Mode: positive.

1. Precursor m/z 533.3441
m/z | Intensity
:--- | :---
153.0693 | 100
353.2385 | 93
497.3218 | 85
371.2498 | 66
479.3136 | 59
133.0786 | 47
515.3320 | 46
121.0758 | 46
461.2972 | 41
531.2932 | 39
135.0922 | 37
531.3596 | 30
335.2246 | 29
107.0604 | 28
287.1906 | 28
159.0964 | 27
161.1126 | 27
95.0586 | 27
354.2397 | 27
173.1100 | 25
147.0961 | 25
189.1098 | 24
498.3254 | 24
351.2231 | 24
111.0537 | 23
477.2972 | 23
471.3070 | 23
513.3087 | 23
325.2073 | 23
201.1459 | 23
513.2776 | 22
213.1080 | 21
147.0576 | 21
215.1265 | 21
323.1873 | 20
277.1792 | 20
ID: Neutral losses: H2O to 515.3320, 2 H2O to 497.3218. Fragments with one fitting formula: 121.0758 C7H9N2+, 107.0604 C6H7N2+. Observed at 238 s.

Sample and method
Source: Rhodofomes cajanderi
Instrument: impact HD
Study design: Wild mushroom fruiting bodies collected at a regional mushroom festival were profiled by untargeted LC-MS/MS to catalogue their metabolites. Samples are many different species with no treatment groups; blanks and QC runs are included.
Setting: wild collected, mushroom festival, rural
Material: mushroom fruiting body tissue
Extract: methanol
Study: Mount Pisgah Mushrooms 2019 Samples
